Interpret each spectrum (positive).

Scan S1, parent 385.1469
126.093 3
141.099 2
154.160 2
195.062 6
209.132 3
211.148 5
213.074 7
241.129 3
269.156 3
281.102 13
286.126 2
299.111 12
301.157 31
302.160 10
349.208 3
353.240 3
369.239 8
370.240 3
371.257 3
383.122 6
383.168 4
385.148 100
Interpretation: Tentative composition C16H26NaO9+. Retention time: 233 s.

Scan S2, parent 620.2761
86.097 34
116.069 17
120.082 44
131.118 22 C6H15N2O+
167.082 16 C8H11N2O2+
173.127 16
187.113 24
217.137 65 C10H21N2OS+
233.099 17 C14H17OS+
245.126 44
261.087 20 C13H13N2O4+
263.093 17 C15H11N4O+
263.141 19
288.131 17 C12H20N2O6+•
360.191 24
431.263 27
459.204 17
505.203 17 C28H31N3O4S+•
614.301 15
618.272 25
618.371 23
620.277 100 precursor
Interpretation: Ion C29H42N5O8S+, likely [M+H]+ of C29H41N5O8S; structure open. Likely class: Polypeptides. A better scan would help confirm this. Retention time: 225 s.
Ranked candidates for C29H41N5O8S [M+H]+: 0.19 CSCCC(NC(=O)C(N)CCC(=O)O)C(=O)N1CCCC1C(=O)NC(Cc1ccccc1)C(=O)N1CCCC1C(=O)O (in silico); 0.81 none of these

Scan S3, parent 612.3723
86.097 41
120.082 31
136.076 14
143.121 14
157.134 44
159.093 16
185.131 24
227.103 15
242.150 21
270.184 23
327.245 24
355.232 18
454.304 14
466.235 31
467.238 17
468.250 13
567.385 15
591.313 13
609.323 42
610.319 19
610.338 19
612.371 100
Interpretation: Tentative composition C28H50N7O8+. A better scan would help confirm this. Retention time: 223 s.

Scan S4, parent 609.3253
86.098 24
120.082 51
157.136 20
199.108 42 C9H15N2O3+
201.073 26
257.187 23 C13H25N2O3+
268.165 22 C13H22N3O3+
270.183 31
318.178 19
343.162 27 C16H25NO7+•
344.170 35 C16H26NO7+
359.164 35 C24H23O3+
394.208 30 C20H30N2O6+•
466.231 80
467.242 31 C28H35O6+
468.250 46 C26H34N3O5+
525.248 19 C31H33N4O4+
591.320 60
592.334 25
607.266 30
607.318 52
609.331 100 precursor
Interpretation: Ion C33H45N4O7+, likely [M+H]+ of C33H44N4O7; structure open. A better scan would help confirm this. Retention time: 225 s.

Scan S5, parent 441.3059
86.099 9
145.028 25 C9H5O2+
146.033 4
149.062 6
177.056 89
178.059 7
199.182 4
207.119 4
215.139 100 C10H19N2O3+
227.174 4
248.130 4
265.107 6
265.154 16 C14H21N2O3+
266.161 5
328.225 5
385.243 6 C18H33N4O5+
389.264 4
403.254 4
421.262 9
423.235 4
439.289 6
441.307 13 precursor
Interpretation: Ion C22H41N4O5+, likely [M+H]+ of C22H40N4O5; structure open. Likely class: Polypeptides. A better scan would help confirm this. Retention time: 233 s.

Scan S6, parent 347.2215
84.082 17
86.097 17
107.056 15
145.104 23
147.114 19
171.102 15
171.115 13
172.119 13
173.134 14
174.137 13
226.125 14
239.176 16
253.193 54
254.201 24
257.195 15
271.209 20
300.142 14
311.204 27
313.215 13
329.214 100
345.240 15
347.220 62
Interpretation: Fragments with one fitting formula: 172.119 C6H14N5O+, 171.102 C9H15O3+. Retention time: 220 s.

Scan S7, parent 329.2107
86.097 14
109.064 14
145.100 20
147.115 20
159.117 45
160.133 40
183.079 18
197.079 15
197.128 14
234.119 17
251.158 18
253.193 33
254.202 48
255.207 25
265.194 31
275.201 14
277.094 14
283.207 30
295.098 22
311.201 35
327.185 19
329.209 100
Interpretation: Losses from the precursor: CH2O2 + H2O to 265.194. Fragments with one fitting formula: 159.117 C12H15+, 86.097 C5H12N+. Retention time: 218 s.

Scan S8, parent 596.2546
86.097 9
126.022 12 C2H8NO3S+
180.103 6
208.063 6 C7H14NO4S+
209.135 6 C13H21S+
213.125 6
229.088 6
241.158 6 C17H21O+
319.245 16 C21H35S+
337.252 27 C24H33O+
338.259 13 C24H34O+•
368.176 6
462.269 100
463.272 23
464.279 12
480.277 35
481.278 13
482.279 7 C22H44NO8S+
498.291 32
499.289 9 C26H43O9+
593.308 8
594.339 7
Interpretation: Tentatively 3-Sulfocholyltaurine, CC(CCC(=O)NCCS(=O)(=O)O)C1CCC2C3C(O)CC4CC(OS(=O)(=O)O)CCC4(C)C3CC(O)C12C or a related isomer (C26H45NO10S2, [M+H]+). Likely class: Steroids and steroid derivatives. Retention time: 232 s.
Ranked candidates for C26H45NO10S2 [M+H]+: 0.32 3-Sulfocholyltaurine, CC(CCC(=O)NCCS(=O)(=O)O)C1CCC2C3C(O)CC4CC(OS(=O)(=O)O)CCC4(C)C3CC(O)C12C; 0.07 CC(CCC(=O)NCCS(=O)(=O)O)C1CCC2C3C(OS(=O)(=O)O)CC4CC(O)CCC4(C)C3CC(O)C12C; 0.03 CC(CCC(=O)NCCS(=O)(=O)O)C1CCC2C3C(OS(=O)(=O)O)C(O)C4CC(O)CCC4(C)C3CCC12C; 0.58 none of these

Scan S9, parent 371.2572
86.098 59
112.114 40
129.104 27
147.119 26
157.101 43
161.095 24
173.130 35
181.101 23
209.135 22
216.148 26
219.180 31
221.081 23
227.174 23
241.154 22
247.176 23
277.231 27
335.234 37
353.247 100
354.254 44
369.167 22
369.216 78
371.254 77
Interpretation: Losses from the precursor: H2O to 353.247. Fragments with one fitting formula: 157.101 C12H13+. Retention time: 234 s.

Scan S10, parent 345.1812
86.097 2
105.072 2
146.093 2
202.092 3
202.124 47
203.127 11
213.168 2
228.103 2
229.169 2
230.118 100 C14H16NO2+
231.120 15
232.124 3
301.116 3
311.224 2
343.224 3
345.181 7 precursor
Interpretation: Ion C19H25N2O4+, likely [M+H]+ of C19H24N2O4; structure open. A better scan would help confirm this. Retention time: 230 s.

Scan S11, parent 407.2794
145.102 12 C11H13+
147.117 11 C11H15+
157.105 14
161.130 11
175.111 14 C12H15O+
211.149 21
229.156 19
253.191 10
271.215 10
335.240 9
341.249 11 C23H33O2+
343.266 13
351.231 15
353.247 80 C24H33O2+
354.255 32 C24H34O2+•
355.258 16
371.256 100 C24H35O3+
372.257 16
387.254 12
389.271 31
390.272 15
407.276 10 precursor
Interpretation: Ion C24H39O5+, likely [M+H]+ of C24H38O5; structure open. Likely class: Steroids and steroid derivatives. Retention time: 222 s.
Ranked candidates for C24H38O5 [M+H]+: 0.23 3-Dehydrocholic acid, CC(CCC(=O)O)C1CCC2C3C(O)CC4CC(=O)CCC4(C)C3CC(O)C12C; 0.77 none of these

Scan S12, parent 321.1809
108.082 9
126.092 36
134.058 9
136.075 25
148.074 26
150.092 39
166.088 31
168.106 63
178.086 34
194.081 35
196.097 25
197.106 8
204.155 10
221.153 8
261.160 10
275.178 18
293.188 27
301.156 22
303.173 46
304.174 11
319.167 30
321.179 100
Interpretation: Tentative composition C17H25N2O4+. A better scan would help confirm this. Retention time: 225 s.

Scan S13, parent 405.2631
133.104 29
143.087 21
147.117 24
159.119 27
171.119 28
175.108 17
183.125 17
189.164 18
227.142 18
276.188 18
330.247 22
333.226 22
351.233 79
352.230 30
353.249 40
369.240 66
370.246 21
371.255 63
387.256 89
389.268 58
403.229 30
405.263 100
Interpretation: Ion C24H37O5+, likely [M+H]+ of C24H36O5; structure open. Retention time: 237 s.

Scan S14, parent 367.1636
84.084 5
95.085 4 C7H11+
97.062 5 C4H10NaO+
102.089 4
112.116 6
116.070 6 C5H10NO2+
146.095 6 C10H12N+
147.078 4 C8H12NaO+
171.105 4
176.093 4
185.133 7
186.028 4
192.110 4
196.100 7
215.186 4
255.128 5
270.111 45 C14H17NNaO3+
301.222 5
320.184 5
349.743 4
351.705 4
367.164 100 precursor
Interpretation: Ion C19H24N2NaO4+, likely [M+Na]+ of C19H24N2O4; structure open. A better scan would help confirm this. Retention time: 230 s.

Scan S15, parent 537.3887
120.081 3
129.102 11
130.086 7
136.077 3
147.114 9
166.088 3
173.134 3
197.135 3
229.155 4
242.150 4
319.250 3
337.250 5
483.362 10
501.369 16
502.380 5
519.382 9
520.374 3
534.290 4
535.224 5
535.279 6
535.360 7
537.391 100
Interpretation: Tentative composition C30H53N2O6+. Retention time: 227 s.

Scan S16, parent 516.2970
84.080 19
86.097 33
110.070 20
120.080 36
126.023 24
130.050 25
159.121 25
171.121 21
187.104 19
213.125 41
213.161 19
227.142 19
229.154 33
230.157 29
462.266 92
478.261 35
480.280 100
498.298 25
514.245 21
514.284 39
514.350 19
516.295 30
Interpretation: Tentative composition C26H46NO7S+. A better scan would help confirm this. Retention time: 229 s.

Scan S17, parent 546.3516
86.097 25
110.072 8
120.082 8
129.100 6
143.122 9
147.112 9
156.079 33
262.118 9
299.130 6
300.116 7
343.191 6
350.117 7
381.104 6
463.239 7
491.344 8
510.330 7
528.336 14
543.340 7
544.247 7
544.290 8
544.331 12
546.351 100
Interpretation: Tentative composition C28H49N3NaO6+. Retention time: 226 s.

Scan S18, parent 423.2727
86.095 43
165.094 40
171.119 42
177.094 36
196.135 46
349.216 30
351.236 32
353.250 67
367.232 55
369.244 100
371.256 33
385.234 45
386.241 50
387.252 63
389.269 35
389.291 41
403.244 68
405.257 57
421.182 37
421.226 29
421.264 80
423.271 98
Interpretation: Losses from the precursor: 2 H2O to 387.252. Retention time: 235 s.

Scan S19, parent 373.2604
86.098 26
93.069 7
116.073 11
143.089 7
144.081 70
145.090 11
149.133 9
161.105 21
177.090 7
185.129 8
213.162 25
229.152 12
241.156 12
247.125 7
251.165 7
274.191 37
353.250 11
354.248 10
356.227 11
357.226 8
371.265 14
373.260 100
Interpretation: The ion is C21H33N4O2+. A better scan would help confirm this. Retention time: 218 s.

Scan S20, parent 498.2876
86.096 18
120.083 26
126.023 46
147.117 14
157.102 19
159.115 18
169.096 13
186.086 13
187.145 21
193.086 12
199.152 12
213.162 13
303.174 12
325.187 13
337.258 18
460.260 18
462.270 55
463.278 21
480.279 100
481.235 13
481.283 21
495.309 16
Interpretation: The ion is C26H44NO6S+. Retention time: 232 s.

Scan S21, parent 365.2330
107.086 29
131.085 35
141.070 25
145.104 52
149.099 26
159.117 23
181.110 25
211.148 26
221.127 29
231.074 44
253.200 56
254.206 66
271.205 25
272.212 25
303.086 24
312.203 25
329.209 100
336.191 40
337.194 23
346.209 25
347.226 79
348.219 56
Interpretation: Fragments with one fitting formula: 159.117 C12H15+, 141.070 C11H9+, 131.085 C10H11+. Retention time: 218 s.

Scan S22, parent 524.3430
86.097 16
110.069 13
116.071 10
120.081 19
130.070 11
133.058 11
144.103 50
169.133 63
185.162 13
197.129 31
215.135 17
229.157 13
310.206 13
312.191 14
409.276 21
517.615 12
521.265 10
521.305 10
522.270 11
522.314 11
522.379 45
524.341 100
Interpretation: Tentative composition C26H46N5O6+. A better scan would help confirm this. Retention time: 228 s.

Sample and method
Species: Mus musculus
Instrument: maXis
Preparation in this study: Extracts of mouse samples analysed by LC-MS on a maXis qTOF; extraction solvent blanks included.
Sample metadata: genotype: Cd8a knockout; model: STAM
Study: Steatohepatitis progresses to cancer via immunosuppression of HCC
Tags: HCC, NAFLD, NASH
